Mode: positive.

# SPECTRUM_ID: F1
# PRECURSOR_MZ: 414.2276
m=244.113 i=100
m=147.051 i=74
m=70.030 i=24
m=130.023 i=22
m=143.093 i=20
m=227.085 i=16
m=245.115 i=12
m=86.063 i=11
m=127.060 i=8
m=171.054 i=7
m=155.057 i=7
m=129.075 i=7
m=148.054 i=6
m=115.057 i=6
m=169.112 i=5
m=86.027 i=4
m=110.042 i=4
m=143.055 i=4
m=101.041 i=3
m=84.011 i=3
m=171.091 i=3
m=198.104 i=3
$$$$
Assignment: Probably not a sample metabolite as such: magnesium adduct ion, MgC18H36N3O4S+. Estimated probability 0.63. tR 70 s.

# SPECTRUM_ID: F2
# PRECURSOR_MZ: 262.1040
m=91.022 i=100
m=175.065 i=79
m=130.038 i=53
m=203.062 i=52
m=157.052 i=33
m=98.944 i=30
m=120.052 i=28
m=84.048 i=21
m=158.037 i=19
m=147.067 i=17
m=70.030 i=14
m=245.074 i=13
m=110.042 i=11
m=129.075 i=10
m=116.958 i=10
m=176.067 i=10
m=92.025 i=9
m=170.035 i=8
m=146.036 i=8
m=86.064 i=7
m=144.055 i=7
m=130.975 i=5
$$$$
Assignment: By mass alone: 147.067 C7H7N4+, 144.055 C8H6N3+. tR 71 s.

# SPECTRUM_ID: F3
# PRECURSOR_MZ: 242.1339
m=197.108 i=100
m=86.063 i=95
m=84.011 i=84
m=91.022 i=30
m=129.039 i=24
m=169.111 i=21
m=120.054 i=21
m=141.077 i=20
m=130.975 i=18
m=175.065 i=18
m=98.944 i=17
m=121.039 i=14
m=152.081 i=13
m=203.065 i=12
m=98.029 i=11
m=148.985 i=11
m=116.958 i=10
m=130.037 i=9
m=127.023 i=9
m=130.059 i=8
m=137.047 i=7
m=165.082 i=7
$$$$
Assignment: By mass alone: 141.077 C5H9N4O+. tR 77 s.

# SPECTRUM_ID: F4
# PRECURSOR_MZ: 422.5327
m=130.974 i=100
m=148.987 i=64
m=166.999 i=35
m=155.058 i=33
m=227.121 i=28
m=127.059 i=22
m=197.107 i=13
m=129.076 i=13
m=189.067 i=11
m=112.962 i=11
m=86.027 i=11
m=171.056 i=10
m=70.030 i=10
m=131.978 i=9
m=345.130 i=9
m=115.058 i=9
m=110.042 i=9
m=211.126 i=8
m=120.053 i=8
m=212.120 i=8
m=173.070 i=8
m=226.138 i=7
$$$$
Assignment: Likely inorganic or metal-containing ion. This scan alone may not settle the call. Estimated probability 0.78. tR 82 s.

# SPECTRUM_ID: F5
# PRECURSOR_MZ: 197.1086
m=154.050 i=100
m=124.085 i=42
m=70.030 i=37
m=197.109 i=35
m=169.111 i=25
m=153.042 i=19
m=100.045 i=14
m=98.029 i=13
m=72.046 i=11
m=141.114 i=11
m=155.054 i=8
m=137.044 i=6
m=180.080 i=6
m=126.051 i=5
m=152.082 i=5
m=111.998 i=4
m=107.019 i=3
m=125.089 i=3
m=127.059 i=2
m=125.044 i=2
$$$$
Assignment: No annotation. tR 99 s.

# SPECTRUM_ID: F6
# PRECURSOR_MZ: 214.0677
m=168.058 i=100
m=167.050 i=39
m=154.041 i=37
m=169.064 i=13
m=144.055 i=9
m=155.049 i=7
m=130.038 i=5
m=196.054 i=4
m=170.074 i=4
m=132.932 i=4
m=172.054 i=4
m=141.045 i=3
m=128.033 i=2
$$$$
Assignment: Probably not a sample metabolite as such: calcium adduct ion, CaC12H14O+. Estimated probability 0.53. tR 103 s.

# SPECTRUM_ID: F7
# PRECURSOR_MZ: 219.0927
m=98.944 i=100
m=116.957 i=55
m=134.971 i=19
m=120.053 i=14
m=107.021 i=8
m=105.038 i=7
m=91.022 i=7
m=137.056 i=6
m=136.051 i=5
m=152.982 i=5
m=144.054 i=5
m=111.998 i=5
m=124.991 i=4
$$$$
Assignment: Likely inorganic or metal-containing ion. Estimated probability 0.80. tR 108 s.

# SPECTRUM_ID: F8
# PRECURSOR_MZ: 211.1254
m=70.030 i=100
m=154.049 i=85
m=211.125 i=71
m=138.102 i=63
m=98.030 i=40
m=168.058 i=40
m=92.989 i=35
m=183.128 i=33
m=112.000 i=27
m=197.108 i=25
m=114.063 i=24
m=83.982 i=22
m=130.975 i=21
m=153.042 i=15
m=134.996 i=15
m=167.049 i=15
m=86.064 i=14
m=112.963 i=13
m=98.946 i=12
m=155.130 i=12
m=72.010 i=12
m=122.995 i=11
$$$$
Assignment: No confident match or formula. tR 108 s.

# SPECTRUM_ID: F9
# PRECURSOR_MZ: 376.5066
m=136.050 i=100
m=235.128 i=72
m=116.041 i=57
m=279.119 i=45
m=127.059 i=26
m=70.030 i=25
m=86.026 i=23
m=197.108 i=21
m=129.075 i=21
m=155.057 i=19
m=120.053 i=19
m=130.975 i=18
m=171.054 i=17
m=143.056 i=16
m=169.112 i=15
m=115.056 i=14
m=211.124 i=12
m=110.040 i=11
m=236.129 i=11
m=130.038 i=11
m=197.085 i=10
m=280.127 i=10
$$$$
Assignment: Likely inorganic or metal-containing ion. This scan alone may not settle the call. Estimated probability 0.75. tR 116 s.

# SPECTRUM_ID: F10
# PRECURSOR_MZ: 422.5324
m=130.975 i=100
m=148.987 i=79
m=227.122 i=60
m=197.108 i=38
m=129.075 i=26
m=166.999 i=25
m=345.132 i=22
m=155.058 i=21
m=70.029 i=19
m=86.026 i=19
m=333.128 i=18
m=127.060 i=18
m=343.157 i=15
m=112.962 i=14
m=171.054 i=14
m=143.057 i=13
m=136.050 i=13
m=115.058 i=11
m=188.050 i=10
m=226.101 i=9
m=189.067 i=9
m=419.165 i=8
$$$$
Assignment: Likely inorganic or metal-containing ion. This scan alone may not settle the call. Estimated probability 0.78. tR 123 s.

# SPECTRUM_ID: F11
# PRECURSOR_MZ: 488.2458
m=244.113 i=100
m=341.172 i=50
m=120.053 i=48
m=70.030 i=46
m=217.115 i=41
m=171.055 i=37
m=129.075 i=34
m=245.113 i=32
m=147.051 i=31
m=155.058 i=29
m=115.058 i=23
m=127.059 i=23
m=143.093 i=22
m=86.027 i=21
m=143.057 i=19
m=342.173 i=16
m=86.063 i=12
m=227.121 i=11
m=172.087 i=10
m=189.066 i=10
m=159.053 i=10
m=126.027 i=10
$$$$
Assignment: By mass alone: 172.087 C10H10N3+, 143.093 C5H11N4O+. tR 128 s.

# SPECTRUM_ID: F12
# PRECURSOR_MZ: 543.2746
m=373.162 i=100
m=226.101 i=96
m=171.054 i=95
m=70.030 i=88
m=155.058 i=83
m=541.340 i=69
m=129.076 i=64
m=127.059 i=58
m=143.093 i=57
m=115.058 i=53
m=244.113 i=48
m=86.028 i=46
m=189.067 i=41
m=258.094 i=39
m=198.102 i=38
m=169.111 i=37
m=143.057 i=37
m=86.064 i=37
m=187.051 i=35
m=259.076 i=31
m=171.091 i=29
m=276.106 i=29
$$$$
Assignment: By mass alone: 143.093 C5H11N4O+. tR 129 s.

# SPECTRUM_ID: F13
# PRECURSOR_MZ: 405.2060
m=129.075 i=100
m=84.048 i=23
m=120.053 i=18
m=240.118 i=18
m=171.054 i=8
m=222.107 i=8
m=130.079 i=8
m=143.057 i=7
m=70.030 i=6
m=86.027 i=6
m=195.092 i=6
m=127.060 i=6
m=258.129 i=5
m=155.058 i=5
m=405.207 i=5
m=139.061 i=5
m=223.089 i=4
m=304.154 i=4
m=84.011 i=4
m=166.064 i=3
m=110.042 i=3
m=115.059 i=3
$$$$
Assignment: Probably not a sample metabolite as such: magnesium adduct ion, MgC14H34N2O8Na+. Estimated probability 0.58. tR 130 s.

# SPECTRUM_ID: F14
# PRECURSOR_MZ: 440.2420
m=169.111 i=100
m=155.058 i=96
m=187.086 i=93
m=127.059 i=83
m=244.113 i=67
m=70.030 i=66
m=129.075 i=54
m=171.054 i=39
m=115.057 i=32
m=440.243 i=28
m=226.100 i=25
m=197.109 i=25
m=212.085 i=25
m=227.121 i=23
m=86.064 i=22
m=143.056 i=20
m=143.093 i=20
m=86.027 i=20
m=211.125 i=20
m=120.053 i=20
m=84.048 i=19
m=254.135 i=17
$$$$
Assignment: By mass alone: 143.093 C5H11N4O+. tR 132 s.

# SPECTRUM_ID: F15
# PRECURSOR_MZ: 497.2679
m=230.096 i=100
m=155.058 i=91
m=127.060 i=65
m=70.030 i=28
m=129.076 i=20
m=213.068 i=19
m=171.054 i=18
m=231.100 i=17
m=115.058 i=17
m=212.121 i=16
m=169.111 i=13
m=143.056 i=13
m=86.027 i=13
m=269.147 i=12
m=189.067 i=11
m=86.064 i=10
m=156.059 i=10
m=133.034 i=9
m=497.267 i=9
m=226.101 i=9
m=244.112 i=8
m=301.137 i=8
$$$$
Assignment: No confident match or formula. tR 135 s.

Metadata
Organism: Micrococcus sp.
MS platform: impact HD
Preparation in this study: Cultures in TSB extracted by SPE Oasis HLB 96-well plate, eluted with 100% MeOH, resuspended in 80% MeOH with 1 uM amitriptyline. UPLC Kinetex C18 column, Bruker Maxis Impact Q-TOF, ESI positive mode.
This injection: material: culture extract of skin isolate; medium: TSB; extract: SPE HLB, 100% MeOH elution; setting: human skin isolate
Project: Human Skin Microbiome Isolates
